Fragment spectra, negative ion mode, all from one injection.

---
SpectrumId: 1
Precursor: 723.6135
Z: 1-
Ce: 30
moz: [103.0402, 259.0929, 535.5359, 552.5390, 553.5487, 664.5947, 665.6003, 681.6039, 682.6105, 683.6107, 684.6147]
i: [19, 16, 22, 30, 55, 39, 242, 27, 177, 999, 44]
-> The ion is C44H83O7-. This scan alone may not settle the call. Much of the strong signal is not assigned to this ion. Retention 1033 s.

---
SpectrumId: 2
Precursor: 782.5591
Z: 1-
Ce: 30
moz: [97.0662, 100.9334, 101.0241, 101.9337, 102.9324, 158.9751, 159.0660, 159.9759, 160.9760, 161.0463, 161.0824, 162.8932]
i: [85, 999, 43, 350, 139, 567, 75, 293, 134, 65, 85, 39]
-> No formula scored well. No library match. Retention 1033 s.

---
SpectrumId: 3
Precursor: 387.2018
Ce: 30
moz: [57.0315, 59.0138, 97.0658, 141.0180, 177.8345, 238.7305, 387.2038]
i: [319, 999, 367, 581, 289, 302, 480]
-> The ion is C19H31O8-. This scan alone may not settle the call. The spectrum may be mixed. Retention 1033 s.

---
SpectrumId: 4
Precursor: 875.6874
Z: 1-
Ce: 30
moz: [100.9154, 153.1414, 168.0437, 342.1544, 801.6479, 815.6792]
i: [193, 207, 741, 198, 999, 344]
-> A weak lead: SM 41:1;O3, C46H93N2O7P, [M+CH3COO]-. This scan alone may not settle the call. Retention 1033 s.
Peak formulas, by exact mass: m/z 801.6479 C45H90N2O7P- loss of C3H6O2; m/z 168.0437 C4H11NO4P-

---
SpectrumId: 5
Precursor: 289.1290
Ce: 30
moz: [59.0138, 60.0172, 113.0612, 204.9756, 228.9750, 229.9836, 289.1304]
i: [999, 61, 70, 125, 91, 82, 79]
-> Ion formula probably C13H21O7-. This scan alone may not settle the call. The spectrum may be mixed. Retention 1033 s.
Peak formulas, by exact mass: m/z 289.1304 precursor; m/z 113.0612 C6H9O2-; m/z 59.0138 C2H3O2-

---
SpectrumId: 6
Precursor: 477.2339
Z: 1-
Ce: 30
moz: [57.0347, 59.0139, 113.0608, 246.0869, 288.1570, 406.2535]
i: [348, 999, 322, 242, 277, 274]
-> Ion formula probably C22H37O11-. This scan alone may not settle the call. The spectrum may be mixed. Retention 1034 s.
Peak formulas, by exact mass: m/z 113.0608 C6H9O2-; m/z 59.0139 C2H3O2-; m/z 57.0347 C3H5O-

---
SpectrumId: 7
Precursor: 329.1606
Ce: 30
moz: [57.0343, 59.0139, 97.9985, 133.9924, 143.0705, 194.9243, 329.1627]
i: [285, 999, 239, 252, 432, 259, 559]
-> No formula scored well. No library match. The spectrum may be mixed. Retention 1035 s.

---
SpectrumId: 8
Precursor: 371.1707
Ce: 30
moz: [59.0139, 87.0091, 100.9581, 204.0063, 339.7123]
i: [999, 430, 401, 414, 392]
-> Ion formula probably C18H27O8-. Retention 1033 s.
Peak formulas, by exact mass: m/z 87.0091 C3H3O3-; m/z 59.0139 C2H3O2-

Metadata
Species: Caenorhabditis elegans
MS platform: Thermo Orbitrap ID-X Tribrid
Medium: NGM plates with OP50, 51 mM NaCl
Method: negative mode lipidomics, C18
Time: day 1 adult
Material: whole worms (day 1 adults)
Genotype: osm-8(dr170) mutant
This injection: sample source: C.Elegans tissue
Project: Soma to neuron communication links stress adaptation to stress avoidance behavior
